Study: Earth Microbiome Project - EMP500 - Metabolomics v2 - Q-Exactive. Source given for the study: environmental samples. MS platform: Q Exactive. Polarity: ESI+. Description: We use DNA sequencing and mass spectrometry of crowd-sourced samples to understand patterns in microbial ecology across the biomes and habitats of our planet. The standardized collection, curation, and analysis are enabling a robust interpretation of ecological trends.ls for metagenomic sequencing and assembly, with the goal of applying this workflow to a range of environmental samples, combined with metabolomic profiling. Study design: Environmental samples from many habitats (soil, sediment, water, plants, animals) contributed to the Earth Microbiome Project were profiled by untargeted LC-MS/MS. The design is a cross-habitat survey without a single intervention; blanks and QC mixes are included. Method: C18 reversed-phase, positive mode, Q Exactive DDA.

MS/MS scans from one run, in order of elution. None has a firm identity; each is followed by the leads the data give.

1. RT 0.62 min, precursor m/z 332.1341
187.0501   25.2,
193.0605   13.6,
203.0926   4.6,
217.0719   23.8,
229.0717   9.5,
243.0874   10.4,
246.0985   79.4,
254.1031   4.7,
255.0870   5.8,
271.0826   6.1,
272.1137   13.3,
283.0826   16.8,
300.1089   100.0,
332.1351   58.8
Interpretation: Mass differences fit CH4O to 300.1089, C2H4O2 to 272.1137. No formula scored well. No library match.

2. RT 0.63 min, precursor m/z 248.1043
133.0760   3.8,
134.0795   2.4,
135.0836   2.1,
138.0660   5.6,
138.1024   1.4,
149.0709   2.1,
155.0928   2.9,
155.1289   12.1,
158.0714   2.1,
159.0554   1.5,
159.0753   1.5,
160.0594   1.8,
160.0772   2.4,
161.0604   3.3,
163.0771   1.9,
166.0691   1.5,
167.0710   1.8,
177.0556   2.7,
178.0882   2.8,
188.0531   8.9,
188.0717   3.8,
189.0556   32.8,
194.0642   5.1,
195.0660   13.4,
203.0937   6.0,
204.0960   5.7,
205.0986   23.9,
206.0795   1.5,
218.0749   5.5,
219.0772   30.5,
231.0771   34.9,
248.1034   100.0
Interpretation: Probably not a sample metabolite as such: calcium adduct ion, CaC9H19N3ONa+.

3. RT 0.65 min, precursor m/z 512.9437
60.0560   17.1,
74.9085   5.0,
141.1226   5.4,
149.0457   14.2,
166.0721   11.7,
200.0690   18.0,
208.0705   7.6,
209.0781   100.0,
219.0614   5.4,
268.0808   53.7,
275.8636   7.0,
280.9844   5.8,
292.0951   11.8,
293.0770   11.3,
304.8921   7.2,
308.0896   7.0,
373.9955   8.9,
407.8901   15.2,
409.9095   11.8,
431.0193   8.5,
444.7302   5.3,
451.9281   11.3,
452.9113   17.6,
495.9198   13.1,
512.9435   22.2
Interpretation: Small ions: 166.0721 C6H8N5O+, 149.0457 C6H5N4O+. No formula scored well. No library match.

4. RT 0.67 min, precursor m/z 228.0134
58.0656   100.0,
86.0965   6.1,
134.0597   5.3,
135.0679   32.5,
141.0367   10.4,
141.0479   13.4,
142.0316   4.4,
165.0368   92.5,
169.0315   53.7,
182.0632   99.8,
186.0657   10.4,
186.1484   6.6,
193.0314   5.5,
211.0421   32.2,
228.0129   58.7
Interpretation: No formula scored well. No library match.

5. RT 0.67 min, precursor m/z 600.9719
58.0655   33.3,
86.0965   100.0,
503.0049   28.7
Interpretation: Small ions: 86.0965 C5H12N+, 58.0655 C3H8N+. Possible markers: 86.0965 (leucine or isoleucine immonium). No formula scored well. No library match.

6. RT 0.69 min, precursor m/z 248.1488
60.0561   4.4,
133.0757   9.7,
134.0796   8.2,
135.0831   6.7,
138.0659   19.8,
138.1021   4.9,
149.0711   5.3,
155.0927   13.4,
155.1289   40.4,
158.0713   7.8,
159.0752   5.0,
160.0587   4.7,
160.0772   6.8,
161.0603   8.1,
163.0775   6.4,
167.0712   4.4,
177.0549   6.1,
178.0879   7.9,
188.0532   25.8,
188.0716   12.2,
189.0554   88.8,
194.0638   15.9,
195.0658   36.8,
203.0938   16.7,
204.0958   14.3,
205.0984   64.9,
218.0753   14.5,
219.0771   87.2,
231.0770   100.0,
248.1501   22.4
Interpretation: Best ion formula, uncertain: C11H22NO5+. Another ion of the same compound would help confirm this. Some main peaks are unassigned, so the spectrum may be mixed.

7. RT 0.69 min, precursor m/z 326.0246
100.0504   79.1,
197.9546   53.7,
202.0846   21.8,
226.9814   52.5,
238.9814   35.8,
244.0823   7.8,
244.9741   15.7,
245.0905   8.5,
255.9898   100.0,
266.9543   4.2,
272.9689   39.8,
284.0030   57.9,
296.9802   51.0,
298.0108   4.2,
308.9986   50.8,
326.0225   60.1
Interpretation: Mass differences fit NH3 to 308.9986. Small ions: 100.0504 C3H6N3O+. No formula scored well. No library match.

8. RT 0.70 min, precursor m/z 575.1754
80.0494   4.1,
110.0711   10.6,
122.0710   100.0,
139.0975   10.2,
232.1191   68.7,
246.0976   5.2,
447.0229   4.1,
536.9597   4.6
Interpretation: Small ions: 139.0975 C6H11N4+, 122.0710 C6H8N3+, 110.0711 C5H8N3+. No formula scored well. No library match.

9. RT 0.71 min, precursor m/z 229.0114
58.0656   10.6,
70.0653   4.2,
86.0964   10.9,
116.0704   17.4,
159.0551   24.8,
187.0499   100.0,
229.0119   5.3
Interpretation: No formula scored well. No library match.

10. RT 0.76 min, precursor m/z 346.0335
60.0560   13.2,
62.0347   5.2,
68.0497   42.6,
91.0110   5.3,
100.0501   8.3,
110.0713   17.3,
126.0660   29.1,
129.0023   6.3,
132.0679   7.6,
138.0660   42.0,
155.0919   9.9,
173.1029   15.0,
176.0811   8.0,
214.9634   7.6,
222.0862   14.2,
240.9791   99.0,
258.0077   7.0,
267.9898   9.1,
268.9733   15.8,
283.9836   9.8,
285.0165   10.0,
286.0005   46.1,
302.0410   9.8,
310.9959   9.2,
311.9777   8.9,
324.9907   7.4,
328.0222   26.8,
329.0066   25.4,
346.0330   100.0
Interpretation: Mass differences fit NH3 to 329.0066, H2O to 328.0222. Small ions: 138.0660 C6H8N3O+, 126.0660 C5H8N3O+, 68.0497 C4H6N+. Ranked ion formulas (unconfirmed): C11H12N3O8S+, score 0.84. If right, neutral C11H11N3O8S, [M+H]+. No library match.

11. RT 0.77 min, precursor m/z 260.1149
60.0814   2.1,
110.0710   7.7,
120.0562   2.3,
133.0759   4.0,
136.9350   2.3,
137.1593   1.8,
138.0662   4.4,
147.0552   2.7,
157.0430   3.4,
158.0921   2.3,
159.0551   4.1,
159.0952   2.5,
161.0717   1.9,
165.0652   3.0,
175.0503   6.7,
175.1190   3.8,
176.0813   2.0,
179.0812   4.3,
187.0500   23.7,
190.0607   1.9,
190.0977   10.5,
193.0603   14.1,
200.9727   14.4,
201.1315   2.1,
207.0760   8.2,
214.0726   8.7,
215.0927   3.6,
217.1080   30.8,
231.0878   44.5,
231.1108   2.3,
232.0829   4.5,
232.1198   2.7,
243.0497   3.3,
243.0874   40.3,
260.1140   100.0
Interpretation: Mass differences fit NH3 to 243.0874, C2H4 to 232.0829, HNCO to 217.1080, C2H6O to 214.0726. Fragment formulas: 243.0874 C12H11N4O2+, 231.0878 C11H11N4O2+, 217.1080 C11H13N4O+, 214.0726 C10H8N5O+, 190.0977 C10H12N3O+, 187.0500 C10H7N2O2+. Best ion formula, uncertain: C12H14N5O2+.

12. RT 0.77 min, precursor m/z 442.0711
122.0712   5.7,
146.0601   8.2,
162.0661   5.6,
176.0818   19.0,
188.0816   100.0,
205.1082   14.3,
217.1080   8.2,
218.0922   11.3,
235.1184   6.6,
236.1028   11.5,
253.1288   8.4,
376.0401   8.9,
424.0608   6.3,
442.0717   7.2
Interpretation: Small ions: 122.0712 C6H8N3+. Ranked ion formulas (unconfirmed): C12H22N5O7P2S+, score 0.16. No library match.

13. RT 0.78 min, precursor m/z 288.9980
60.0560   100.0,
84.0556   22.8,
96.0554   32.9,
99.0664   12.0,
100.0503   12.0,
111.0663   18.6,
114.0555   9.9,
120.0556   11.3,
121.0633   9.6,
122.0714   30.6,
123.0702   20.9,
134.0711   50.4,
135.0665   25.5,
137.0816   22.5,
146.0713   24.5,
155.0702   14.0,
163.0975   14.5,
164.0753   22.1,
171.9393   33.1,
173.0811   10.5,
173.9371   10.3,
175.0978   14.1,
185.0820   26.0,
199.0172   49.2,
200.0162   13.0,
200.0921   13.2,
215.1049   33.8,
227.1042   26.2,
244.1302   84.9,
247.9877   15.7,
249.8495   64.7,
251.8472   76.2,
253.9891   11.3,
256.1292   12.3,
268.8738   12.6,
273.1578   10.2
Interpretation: Small ions: 84.0556 C3H6N3+. No formula scored well. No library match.

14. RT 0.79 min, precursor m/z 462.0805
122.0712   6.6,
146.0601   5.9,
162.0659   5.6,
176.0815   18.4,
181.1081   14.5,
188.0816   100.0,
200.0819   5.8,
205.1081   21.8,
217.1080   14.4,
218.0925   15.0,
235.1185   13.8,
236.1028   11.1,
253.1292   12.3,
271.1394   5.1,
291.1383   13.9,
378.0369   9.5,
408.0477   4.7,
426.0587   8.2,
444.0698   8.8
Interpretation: Small ions: 122.0712 C6H8N3+. Ranked ion formulas (unconfirmed): C18H17N5O8P+, score 0.21. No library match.

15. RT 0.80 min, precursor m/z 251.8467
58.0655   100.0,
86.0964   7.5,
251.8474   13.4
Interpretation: No formula scored well. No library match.

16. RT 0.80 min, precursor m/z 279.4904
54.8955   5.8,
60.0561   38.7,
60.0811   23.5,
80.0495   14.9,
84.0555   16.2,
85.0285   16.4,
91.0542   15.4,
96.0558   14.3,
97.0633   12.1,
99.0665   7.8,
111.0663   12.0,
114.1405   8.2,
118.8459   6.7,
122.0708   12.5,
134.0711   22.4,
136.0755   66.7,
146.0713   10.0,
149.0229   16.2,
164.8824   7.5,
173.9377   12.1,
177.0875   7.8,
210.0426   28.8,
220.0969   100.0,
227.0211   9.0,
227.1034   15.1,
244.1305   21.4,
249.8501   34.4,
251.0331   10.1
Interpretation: Small ions: 60.0811 C3H10N+. No formula scored well. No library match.
